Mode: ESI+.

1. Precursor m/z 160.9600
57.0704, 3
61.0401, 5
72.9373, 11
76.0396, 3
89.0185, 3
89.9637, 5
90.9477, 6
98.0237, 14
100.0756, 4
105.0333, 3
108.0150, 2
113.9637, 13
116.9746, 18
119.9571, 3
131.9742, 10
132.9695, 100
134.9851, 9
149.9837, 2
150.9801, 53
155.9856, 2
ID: Likely inorganic or metal-containing ion. Estimated probability 0.80. RT = 6.2 min

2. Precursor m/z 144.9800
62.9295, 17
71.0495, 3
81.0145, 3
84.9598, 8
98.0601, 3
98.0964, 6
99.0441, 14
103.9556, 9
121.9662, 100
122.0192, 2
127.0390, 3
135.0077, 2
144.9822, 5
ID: Likely inorganic or metal-containing ion. This scan alone may not settle the call. Estimated probability 0.78. RT = 6.2 min

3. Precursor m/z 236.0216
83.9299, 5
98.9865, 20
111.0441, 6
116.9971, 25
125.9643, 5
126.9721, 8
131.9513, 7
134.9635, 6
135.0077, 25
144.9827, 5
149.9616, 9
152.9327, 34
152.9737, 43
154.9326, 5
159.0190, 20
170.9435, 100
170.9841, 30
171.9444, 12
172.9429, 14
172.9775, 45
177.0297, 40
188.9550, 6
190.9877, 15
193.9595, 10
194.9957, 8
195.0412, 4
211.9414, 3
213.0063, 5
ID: Likely inorganic or metal-containing ion. Estimated probability 0.80. RT = 6.2 min

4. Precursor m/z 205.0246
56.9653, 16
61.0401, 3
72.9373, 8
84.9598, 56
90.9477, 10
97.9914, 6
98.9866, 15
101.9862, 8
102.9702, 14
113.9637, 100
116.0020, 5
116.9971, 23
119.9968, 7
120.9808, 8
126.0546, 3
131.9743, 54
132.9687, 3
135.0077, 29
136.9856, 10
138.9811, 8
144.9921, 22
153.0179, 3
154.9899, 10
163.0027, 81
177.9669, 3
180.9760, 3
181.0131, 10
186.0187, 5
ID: Likely inorganic or metal-containing ion. Estimated probability 0.80. RT = 6.2 min

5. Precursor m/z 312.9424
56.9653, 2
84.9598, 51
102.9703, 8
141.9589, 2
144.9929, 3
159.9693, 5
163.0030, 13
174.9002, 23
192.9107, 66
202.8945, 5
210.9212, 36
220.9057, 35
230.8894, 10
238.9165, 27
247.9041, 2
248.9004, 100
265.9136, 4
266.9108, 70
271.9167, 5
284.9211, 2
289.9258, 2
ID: Likely inorganic or metal-containing ion. Estimated probability 0.80. RT = 6.2 min

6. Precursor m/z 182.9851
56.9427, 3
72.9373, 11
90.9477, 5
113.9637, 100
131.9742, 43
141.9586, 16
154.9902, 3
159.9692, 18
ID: Likely inorganic or metal-containing ion. Estimated probability 0.80. RT = 6.2 min

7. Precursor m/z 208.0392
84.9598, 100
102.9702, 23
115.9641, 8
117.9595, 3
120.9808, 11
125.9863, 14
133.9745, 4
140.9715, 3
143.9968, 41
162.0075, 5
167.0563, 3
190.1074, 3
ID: Probably not a sample metabolite as such: calcium adduct ion, CaC7H10N3O2+. Estimated probability 0.80. RT = 6.2 min

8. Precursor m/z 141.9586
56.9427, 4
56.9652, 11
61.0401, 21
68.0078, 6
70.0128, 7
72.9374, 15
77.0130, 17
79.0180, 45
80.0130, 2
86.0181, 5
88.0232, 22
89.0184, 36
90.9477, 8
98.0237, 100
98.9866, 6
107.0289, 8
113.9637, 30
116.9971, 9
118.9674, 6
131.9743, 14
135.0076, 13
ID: Probably not a sample metabolite as such: iron adduct ion, FeC3H4NO2+. Estimated probability 0.95. RT = 6.3 min

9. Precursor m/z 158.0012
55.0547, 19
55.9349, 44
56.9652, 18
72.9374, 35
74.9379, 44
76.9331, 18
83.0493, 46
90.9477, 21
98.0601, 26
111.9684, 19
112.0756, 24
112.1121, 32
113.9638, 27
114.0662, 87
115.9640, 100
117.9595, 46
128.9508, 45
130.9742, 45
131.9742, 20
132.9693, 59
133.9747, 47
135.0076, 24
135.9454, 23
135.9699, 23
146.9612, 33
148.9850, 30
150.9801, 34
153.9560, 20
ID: Likely inorganic or metal-containing ion. Estimated probability 0.80. RT = 6.3 min

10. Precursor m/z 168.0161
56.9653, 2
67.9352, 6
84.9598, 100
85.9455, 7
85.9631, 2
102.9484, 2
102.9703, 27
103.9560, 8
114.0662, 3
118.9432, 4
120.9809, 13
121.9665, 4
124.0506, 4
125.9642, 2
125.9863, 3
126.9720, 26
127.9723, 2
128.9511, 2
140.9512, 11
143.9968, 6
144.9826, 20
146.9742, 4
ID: Likely inorganic or metal-containing ion. Estimated probability 0.80. RT = 6.3 min

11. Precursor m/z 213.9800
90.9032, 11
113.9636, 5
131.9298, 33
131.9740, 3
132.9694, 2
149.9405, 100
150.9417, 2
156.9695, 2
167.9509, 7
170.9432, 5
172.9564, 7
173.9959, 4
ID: Likely inorganic or metal-containing ion. Estimated probability 0.80. RT = 6.3 min

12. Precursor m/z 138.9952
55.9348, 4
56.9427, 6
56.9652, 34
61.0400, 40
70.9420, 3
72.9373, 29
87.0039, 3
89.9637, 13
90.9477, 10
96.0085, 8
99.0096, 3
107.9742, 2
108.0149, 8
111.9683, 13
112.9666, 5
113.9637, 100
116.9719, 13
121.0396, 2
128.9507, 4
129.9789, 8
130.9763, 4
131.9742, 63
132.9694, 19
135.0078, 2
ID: Likely inorganic or metal-containing ion. Estimated probability 0.80. RT = 6.3 min

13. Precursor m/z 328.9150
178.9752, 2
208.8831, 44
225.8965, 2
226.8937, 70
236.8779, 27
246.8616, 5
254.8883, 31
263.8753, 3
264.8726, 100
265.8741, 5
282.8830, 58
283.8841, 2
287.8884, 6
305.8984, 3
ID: Likely inorganic or metal-containing ion. Estimated probability 0.80. RT = 6.3 min

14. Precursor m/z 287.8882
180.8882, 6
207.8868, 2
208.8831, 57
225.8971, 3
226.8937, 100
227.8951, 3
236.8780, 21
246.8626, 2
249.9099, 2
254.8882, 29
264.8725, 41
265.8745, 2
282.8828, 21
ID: Likely inorganic or metal-containing ion. Estimated probability 0.80. RT = 6.3 min

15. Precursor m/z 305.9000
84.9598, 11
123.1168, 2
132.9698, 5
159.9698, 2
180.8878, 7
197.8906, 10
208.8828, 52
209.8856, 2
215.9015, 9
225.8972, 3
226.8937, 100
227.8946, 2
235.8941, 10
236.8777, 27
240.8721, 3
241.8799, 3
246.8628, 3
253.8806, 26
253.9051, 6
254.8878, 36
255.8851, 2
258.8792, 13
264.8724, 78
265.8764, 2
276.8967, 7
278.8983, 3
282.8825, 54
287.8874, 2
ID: Likely inorganic or metal-containing ion. Estimated probability 0.80. RT = 6.3 min

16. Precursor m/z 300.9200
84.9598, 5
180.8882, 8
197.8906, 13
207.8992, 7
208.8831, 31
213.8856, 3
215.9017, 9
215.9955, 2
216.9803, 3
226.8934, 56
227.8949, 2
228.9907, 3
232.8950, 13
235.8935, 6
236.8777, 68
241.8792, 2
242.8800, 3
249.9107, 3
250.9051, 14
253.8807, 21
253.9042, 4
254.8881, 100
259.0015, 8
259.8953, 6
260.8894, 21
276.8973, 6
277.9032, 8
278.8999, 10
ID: Likely inorganic or metal-containing ion. Estimated probability 0.80. RT = 6.3 min

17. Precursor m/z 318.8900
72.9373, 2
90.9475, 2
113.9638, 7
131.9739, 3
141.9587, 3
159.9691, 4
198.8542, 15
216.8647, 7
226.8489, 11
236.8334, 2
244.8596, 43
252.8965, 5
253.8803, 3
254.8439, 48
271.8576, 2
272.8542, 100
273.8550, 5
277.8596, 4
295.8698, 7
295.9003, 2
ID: Likely inorganic or metal-containing ion. Estimated probability 0.80. RT = 6.4 min

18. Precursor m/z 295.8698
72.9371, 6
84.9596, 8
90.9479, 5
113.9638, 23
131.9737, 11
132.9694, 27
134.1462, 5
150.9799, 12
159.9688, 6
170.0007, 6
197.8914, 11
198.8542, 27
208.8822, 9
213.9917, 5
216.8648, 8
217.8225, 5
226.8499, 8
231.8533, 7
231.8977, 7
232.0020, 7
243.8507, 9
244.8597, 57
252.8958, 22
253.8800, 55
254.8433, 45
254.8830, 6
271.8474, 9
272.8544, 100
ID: Likely inorganic or metal-containing ion. Estimated probability 0.80. RT = 6.4 min

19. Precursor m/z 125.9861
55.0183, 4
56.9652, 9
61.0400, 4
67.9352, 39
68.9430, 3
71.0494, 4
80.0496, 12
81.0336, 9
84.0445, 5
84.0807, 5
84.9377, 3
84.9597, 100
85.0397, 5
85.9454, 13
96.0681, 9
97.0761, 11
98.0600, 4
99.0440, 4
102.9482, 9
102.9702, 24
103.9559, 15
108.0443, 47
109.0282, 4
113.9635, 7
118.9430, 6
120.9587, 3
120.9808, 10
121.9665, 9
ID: Likely inorganic or metal-containing ion. This scan alone may not settle the call. Estimated probability 0.78. RT = 6.4 min

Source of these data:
Mass spectrometer: Q Exactive
Sample metadata: run type: blank; method: C18 RP-UHPLC positive mode, Q Exactive
Study: SEED Grants - - Urine
